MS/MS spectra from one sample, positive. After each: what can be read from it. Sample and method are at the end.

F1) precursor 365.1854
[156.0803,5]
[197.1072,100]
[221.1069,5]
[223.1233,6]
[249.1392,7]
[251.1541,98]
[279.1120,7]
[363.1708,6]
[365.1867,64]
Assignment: Likely formula C22H24N2O3 ([M+H]+, ion C22H25N2O3+). Estimated probability 0.74. RT 18.6 min.
Fragment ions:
m/z 365.1867 precursor
m/z 279.1120 C17H15N2O2+ (C5H10O lost)
m/z 251.1541 C17H19N2+ (C5H6O3 lost)
m/z 249.1392 C17H17N2+ (C5H8O3 lost)
m/z 223.1233 C15H15N2+ (C7H10O3 lost)
m/z 221.1069 C15H13N2+ (C7H12O3 lost)
m/z 197.1072 C13H13N2+ (C9H12O3 lost)
m/z 156.0803 C11H10N+

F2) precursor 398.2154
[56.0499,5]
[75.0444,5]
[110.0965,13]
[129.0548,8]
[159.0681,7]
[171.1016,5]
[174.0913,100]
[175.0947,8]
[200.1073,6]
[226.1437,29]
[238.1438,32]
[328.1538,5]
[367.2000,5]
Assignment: Likely formula C23H28N2O4 ([M+H]+, ion C23H29N2O4+). What was isolated is the M+1 isotope of that ion. Estimated probability 0.86. RT 18.6 min.

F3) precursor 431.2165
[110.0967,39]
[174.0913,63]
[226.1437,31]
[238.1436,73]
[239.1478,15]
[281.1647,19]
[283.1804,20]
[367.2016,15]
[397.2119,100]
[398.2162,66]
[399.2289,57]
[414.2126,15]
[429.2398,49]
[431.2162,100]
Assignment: Composition C23H31N2O6+; not identified further. Estimated probability 0.97. RT 18.6 min.
Fragment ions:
m/z 431.2162 precursor
m/z 367.2016 C22H27N2O3+ (CH2O2 + H2O lost)
m/z 283.1804 C18H23N2O+ (C5H8O5 lost)
m/z 281.1647 C18H21N2O+ (C5H10O5 lost)
m/z 238.1436 C13H20NO3+ (C10H11NO3 lost)
m/z 226.1437 C12H20NO3+
m/z 174.0913 C11H12NO+
m/z 110.0967 C7H12N+

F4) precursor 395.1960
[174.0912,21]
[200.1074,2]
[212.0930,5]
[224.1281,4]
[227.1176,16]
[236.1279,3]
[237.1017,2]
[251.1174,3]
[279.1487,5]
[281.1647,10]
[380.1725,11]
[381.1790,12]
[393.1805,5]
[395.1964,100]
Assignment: Likely formula C23H26N2O4 ([M+H]+, ion C23H27N2O4+). Estimated probability 0.86. RT 18.5 min.
Fragment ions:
m/z 395.1964 precursor
m/z 381.1790 C22H25N2O4+ (CH2 lost)
m/z 380.1725 C22H24N2O4+•
m/z 281.1647 C18H21N2O+ (C5H6O3 lost)
m/z 279.1487 C18H19N2O+ (C5H8O3 lost)
m/z 251.1174 C16H15N2O+ (C7H12O3 lost)
m/z 237.1017 C15H13N2O+ (C8H14O3 lost)
m/z 236.1279 C13H18NO3+ (C10H9NO lost)
m/z 227.1176 C14H15N2O+ (C9H12O3 lost)
m/z 224.1281 C12H18NO3+ (C11H9NO lost)
m/z 212.0930 C10H14NO4+ (C13H13N lost)
m/z 200.1074 C13H14NO+ (C10H13NO3 lost)
m/z 174.0912 C11H12NO+

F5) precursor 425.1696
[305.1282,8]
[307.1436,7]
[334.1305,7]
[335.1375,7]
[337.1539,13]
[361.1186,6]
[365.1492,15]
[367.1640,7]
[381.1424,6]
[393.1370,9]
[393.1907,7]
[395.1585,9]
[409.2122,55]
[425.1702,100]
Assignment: Likely formula C23H24N2O6 ([M+H]+, ion C23H25N2O6+). Estimated probability 0.85. RT 18.6 min.
Fragment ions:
m/z 425.1702 precursor
m/z 395.1585 C22H23N2O5+ (CH2O lost)
m/z 367.1640 C21H23N2O4+ (C2H2O2 lost)
m/z 365.1492 C21H21N2O4+ (C2H4O2 lost)
m/z 361.1186 C21H17N2O4+ (C2H8O2 lost)
m/z 337.1539 C20H21N2O3+ (C3H4O3 lost)
m/z 335.1375 C20H19N2O3+ (C3H6O3 lost)
m/z 334.1305 C17H20NO6+ (C6H5N lost)
m/z 307.1436 C19H19N2O2+ (C4H6O4 lost)
m/z 305.1282 C19H17N2O2+ (C4H8O4 lost)

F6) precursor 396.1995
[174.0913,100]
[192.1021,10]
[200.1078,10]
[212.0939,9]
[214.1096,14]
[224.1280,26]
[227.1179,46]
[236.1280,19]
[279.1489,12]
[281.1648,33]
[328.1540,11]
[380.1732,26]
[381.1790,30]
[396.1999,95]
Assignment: Likely formula C23H26N2O4 ([M+H]+, ion C23H27N2O4+). What was isolated is the M+1 isotope of that ion. Estimated probability 0.70. RT 18.6 min.

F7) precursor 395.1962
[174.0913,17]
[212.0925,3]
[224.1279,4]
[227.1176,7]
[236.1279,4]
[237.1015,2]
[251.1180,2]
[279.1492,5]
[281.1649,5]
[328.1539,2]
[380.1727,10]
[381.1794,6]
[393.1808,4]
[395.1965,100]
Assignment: Likely formula C23H26N2O4 ([M+H]+, ion C23H27N2O4+). Estimated probability 0.85. RT 18.7 min.
Fragment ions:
m/z 395.1965 precursor
m/z 381.1794 C22H25N2O4+ (CH2 lost)
m/z 380.1727 C22H24N2O4+•
m/z 328.1539 C19H22NO4+ (C4H5N lost)
m/z 281.1649 C18H21N2O+ (C5H6O3 lost)
m/z 279.1492 C18H19N2O+ (C5H8O3 lost)
m/z 251.1180 C16H15N2O+ (C7H12O3 lost)
m/z 237.1015 C15H13N2O+ (C8H14O3 lost)
m/z 236.1279 C13H18NO3+ (C10H9NO lost)
m/z 227.1176 C14H15N2O+ (C9H12O3 lost)
m/z 224.1279 C12H18NO3+ (C11H9NO lost)
m/z 212.0925 C10H14NO4+ (C13H13N lost)
m/z 174.0913 C11H12NO+

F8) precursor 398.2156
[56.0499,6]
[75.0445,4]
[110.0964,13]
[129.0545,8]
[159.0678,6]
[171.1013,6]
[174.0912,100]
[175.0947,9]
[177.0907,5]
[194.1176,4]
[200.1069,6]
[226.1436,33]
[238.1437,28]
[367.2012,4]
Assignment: Likely formula C23H28N2O4 ([M+H]+, ion C23H29N2O4+). What was isolated is the M+1 isotope of that ion. Estimated probability 0.80. RT 18.6 min.

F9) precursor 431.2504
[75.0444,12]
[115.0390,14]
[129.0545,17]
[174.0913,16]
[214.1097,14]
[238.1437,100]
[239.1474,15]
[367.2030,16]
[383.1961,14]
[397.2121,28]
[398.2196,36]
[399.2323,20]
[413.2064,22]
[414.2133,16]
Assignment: Low-mass fragments fit 115.0390 C5H7O3+, 75.0444 C3H7O2+. RT 18.5 min.

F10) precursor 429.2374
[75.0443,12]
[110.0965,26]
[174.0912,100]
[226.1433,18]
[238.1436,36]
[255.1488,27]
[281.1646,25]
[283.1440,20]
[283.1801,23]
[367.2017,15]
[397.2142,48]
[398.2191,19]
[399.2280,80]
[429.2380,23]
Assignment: Best ion formula, uncertain: C24H33N2O5+. Estimated probability 0.81. RT 18.7 min.
Fragment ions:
m/z 429.2380 precursor
m/z 399.2280 C23H31N2O4+ (CH2O lost)
m/z 397.2142 C23H29N2O4+ (CH4O lost)
m/z 367.2017 C22H27N2O3+ (C2H6O2 lost)
m/z 283.1801 C18H23N2O+ (C6H10O4 lost)
m/z 283.1440 C17H19N2O2+ (C7H14O3 lost)
m/z 281.1646 C18H21N2O+ (C6H12O4 lost)
m/z 255.1488 C16H19N2O+ (C8H14O4 lost)
m/z 238.1436 C13H20NO3+ (C11H13NO2 lost)
m/z 226.1433 C12H20NO3+
m/z 174.0912 C11H12NO+
m/z 110.0965 C7H12N+
m/z 75.0443 C3H7O2+

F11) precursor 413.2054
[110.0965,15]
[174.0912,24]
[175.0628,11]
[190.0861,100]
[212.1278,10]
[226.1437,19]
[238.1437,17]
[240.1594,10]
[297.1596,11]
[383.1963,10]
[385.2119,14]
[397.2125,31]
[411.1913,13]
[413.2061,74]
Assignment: Likely formula C23H28N2O5 ([M+H]+, ion C23H29N2O5+). Estimated probability 0.84. RT 18.5 min.
Fragment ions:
m/z 413.2061 precursor
m/z 385.2119 C22H29N2O4+ (CO lost)
m/z 383.1963 C22H27N2O4+ (CH2O lost)
m/z 297.1596 C18H21N2O2+ (C5H8O3 lost)
m/z 240.1594 C13H22NO3+ (C10H7NO2 lost)
m/z 238.1437 C13H20NO3+ (C10H9NO2 lost)
m/z 226.1437 C12H20NO3+ (C11H9NO2 lost)
m/z 212.1278 C11H18NO3+
m/z 190.0861 C11H12NO2+
m/z 175.0628 C10H9NO2+•
m/z 174.0912 C11H12NO+
m/z 110.0965 C7H12N+

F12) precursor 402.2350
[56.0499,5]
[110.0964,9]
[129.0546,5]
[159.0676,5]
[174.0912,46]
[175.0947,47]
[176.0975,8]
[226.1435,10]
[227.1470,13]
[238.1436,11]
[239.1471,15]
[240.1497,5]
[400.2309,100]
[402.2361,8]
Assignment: Low-mass fragments fit 110.0964 C7H12N+, 56.0499 C3H6N+. RT 18.5 min.

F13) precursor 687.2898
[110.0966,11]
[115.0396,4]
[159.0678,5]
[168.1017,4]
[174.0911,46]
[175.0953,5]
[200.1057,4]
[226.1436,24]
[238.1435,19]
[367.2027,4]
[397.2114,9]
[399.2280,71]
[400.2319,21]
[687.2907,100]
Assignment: Low-mass fragments fit 115.0396 C5H7O3+, 110.0966 C7H12N+. RT 18.7 min.

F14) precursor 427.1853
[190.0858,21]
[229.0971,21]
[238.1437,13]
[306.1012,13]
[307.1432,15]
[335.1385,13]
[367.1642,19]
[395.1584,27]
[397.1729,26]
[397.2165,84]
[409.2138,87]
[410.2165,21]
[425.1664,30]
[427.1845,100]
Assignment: Best ion formula, uncertain: C23H27N2O6+. RT 18.7 min.

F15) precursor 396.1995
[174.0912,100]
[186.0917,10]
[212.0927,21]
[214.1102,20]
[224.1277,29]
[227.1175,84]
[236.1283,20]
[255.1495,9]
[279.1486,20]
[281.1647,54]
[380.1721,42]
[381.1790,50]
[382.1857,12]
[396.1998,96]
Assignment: Likely formula C23H26N2O4 ([M+H]+, ion C23H27N2O4+). What was isolated is the M+1 isotope of that ion. Estimated probability 0.75. RT 18.6 min.

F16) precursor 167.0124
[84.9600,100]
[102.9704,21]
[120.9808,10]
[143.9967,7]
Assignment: Likely inorganic or metal-containing ion. Estimated probability 0.80. RT 18.6 min.

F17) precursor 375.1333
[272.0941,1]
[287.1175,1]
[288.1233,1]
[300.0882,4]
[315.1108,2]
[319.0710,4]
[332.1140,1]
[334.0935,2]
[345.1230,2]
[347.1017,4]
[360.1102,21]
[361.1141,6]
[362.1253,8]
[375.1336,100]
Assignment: Best ion formula, uncertain: C22H19N2O4+. This scan alone may not settle the call. Estimated probability 0.78. RT 18.6 min.
Fragment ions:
m/z 375.1336 precursor
m/z 362.1253 C21H18N2O4+•
m/z 360.1102 C21H16N2O4+•
m/z 347.1017 C20H15N2O4+ (C2H4 lost)
m/z 345.1230 C21H17N2O3+ (CH2O lost)
m/z 334.0935 C19H14N2O4+•
m/z 319.0710 C18H11N2O4+ (C4H8 lost)
m/z 300.0882 C19H12N2O2+•
m/z 287.1175 C19H15N2O+ (C3H4O3 lost)
Chance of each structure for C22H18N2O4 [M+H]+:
COC(=O)c1cccc2c(=O)n3c(cc12)-c1[nH]c2cc(OC)ccc2c1CC3: 7%
COC(=O)c1cc2c(=O)n3c(cc2cc1OC)-c1[nH]c2ccccc2c1CC3: 4%
something else: 89%

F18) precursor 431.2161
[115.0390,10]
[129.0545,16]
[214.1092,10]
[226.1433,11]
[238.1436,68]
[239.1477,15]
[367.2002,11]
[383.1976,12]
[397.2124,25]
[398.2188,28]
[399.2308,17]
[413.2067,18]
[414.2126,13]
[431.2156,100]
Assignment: [M+H]+ of C23H30N2O6; a weak lead is CCC1CN2CCC3(OO)C(=Nc4cccc(OC)c43)C2CC1C(=COC)C(=O)OC or something close to it. Estimated probability 0.51. RT 18.5 min.
Fragment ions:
m/z 431.2156 precursor
m/z 413.2067 C23H29N2O5+ (H2O lost)
m/z 383.1976 C22H27N2O4+ (CH4O2 lost)
m/z 367.2002 C22H27N2O3+ (CH2O2 + H2O lost)
m/z 238.1436 C13H20NO3+ (C10H11NO3 lost)
m/z 226.1433 C12H20NO3+
m/z 214.1092 C13H14N2O+•
m/z 129.0545 C6H9O3+
m/z 115.0390 C5H7O3+
Chance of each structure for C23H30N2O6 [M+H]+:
CCC1CN2CCC3(OO)C(=Nc4cccc(OC)c43)C2CC1C(=COC)C(=O)OC: 17%
something else: 83%

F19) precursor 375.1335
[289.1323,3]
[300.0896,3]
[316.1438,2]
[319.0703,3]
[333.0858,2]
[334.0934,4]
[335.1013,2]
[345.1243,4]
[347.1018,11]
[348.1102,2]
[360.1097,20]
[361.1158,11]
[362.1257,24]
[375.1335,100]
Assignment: Best ion formula, uncertain: C22H19N2O4+. This scan alone may not settle the call. Estimated probability 0.74. RT 18.6 min.
Fragment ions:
m/z 375.1335 precursor
m/z 362.1257 C21H18N2O4+•
m/z 360.1097 C21H16N2O4+•
m/z 347.1018 C20H15N2O4+ (C2H4 lost)
m/z 345.1243 C21H17N2O3+ (CH2O lost)
m/z 335.1013 C19H15N2O4+ (C3H4 lost)
m/z 334.0934 C19H14N2O4+•
m/z 333.0858 C19H13N2O4+ (C3H6 lost)
m/z 319.0703 C18H11N2O4+ (C4H8 lost)
m/z 300.0896 C19H12N2O2+•
m/z 289.1323 C19H17N2O+ (C3H2O3 lost)

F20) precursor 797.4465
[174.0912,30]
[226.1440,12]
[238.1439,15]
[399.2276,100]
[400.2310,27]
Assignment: [2M+H]+ of C23H30N2O4, probably Mitragynine, CCC1CN2CCc3c([nH]c4cccc(OC)c34)C2CC1C(=COC)C(=O)OC. Another ion of the same compound would help confirm this. Estimated probability 0.74. RT 18.6 min.
Fragment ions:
m/z 399.2276 C23H31N2O4+
m/z 238.1439 C13H20NO3+
m/z 226.1440 C12H20NO3+
m/z 174.0912 C11H12NO+

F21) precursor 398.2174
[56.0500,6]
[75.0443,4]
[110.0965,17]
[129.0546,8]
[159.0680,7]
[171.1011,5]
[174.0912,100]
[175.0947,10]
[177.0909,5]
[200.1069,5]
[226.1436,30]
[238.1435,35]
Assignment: Candidate ion formulas, none certain: C20H32NO7+, score 0.71. Under C20H32NO7+: fragment formulas: 238.1435 C13H20NO3+, 226.1436 C12H20NO3+, 200.1069 C13H14NO+, 177.0909 C11H13O2+, 174.0912 C11H12NO+, 171.1011 C9H15O3+, 129.0546 C6H9O3+, 75.0443 C3H7O2+. RT 18.5 min.

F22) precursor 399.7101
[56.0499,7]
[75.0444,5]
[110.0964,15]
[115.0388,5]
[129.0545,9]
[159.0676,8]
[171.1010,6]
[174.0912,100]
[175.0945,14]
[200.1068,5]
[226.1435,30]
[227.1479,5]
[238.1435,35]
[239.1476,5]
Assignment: Low-mass fragments fit 110.0964 C7H12N+, 75.0444 C3H7O2+, 56.0499 C3H6N+. RT 18.6 min.

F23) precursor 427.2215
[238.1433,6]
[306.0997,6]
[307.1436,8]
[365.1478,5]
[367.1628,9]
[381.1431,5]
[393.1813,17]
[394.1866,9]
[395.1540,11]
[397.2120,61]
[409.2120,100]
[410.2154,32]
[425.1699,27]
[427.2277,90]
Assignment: Neutral losses: H2O to 409.2120, CH2O to 397.2120. RT 18.6 min.

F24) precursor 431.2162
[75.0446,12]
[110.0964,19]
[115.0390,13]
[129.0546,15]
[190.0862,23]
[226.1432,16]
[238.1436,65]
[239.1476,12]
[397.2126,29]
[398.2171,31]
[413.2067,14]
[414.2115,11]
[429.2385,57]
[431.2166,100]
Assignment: [M+H]+ of C23H30N2O6; a weak lead is CCC1CN2CCC3(OO)C(=Nc4cccc(OC)c43)C2CC1C(=COC)C(=O)OC or something close to it. Estimated probability 0.51. RT 18.6 min.
Fragment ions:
m/z 431.2166 precursor
m/z 413.2067 C23H29N2O5+ (H2O lost)
m/z 238.1436 C13H20NO3+ (C10H11NO3 lost)
m/z 226.1432 C12H20NO3+
m/z 190.0862 C11H12NO2+
m/z 129.0546 C6H9O3+
m/z 115.0390 C5H7O3+
m/z 110.0964 C7H12N+
m/z 75.0446 C3H7O2+
Chance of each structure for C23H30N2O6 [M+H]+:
CCC1CN2CCC3(OO)C(=Nc4cccc(OC)c43)C2CC1C(=COC)C(=O)OC: 17%
something else: 83%

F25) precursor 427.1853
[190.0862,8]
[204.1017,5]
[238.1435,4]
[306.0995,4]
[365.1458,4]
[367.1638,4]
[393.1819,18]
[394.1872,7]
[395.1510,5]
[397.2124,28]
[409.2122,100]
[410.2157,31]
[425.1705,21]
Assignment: Best ion formula, uncertain: C23H27N2O6+. Some main peaks are unassigned, so the spectrum may be mixed. RT 18.6 min.

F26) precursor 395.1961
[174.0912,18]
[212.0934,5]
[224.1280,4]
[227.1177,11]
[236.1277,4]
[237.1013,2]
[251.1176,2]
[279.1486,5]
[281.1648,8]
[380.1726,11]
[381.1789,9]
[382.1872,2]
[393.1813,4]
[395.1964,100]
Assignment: Likely formula C23H26N2O4 ([M+H]+, ion C23H27N2O4+). Estimated probability 0.85. RT 18.6 min.
Fragment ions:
m/z 395.1964 precursor
m/z 382.1872 C22H26N2O4+•
m/z 381.1789 C22H25N2O4+ (CH2 lost)
m/z 380.1726 C22H24N2O4+•
m/z 281.1648 C18H21N2O+ (C5H6O3 lost)
m/z 279.1486 C18H19N2O+ (C5H8O3 lost)
m/z 251.1176 C16H15N2O+ (C7H12O3 lost)
m/z 237.1013 C15H13N2O+ (C8H14O3 lost)
m/z 236.1277 C13H18NO3+ (C10H9NO lost)
m/z 227.1177 C14H15N2O+ (C9H12O3 lost)
m/z 224.1280 C12H18NO3+ (C11H9NO lost)
m/z 212.0934 C13H12N2O+•
m/z 174.0912 C11H12NO+

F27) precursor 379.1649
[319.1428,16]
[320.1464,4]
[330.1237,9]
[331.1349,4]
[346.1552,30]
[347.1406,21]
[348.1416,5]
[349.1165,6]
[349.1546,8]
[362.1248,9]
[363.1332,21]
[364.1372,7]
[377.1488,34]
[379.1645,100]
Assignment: Composition C22H23N2O4+; not identified further. May be an in-source fragment. RT 18.5 min.

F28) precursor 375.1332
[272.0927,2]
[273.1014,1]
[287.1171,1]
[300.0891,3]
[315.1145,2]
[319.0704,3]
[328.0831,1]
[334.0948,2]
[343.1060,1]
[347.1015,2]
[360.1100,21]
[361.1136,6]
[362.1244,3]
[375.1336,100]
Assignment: Likely formula C22H18N2O4 ([M+H]+, ion C22H19N2O4+). Estimated probability 0.72. RT 18.5 min.
Fragment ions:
m/z 375.1336 precursor
m/z 362.1244 C21H18N2O4+•
m/z 360.1100 C21H16N2O4+•
m/z 347.1015 C20H15N2O4+ (C2H4 lost)
m/z 343.1060 C21H15N2O3+ (CH4O lost)
m/z 334.0948 C19H14N2O4+•
m/z 319.0704 C18H11N2O4+ (C4H8 lost)
m/z 315.1145 C20H15N2O2+ (C2H4O2 lost)
m/z 300.0891 C19H12N2O2+•
m/z 287.1171 C19H15N2O+ (C3H4O3 lost)
m/z 273.1014 C18H13N2O+ (C4H6O3 lost)
m/z 272.0927 C15H14NO4+ (C7H5N lost)
Chance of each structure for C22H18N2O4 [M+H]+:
COC(=O)c1cccc2c(=O)n3c(cc12)-c1[nH]c2cc(OC)ccc2c1CC3: 10%
COC(=O)c1cc2c(=O)n3c(cc2cc1OC)-c1[nH]c2ccccc2c1CC3: 5%
something else: 85%

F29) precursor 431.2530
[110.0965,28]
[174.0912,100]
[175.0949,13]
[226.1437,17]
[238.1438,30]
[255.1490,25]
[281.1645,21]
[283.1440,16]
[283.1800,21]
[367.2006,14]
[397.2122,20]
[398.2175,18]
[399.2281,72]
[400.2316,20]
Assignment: Neutral losses: CH4O to 399.2281. Low-mass fragments fit 110.0965 C7H12N+. RT 18.7 min.

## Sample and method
Organism: Mitragyna speciosa
Mass spectrometer: Q Exactive Plus
Material: leaf
Method: positive mode, Q Exactive Plus
Strain: red vein
Data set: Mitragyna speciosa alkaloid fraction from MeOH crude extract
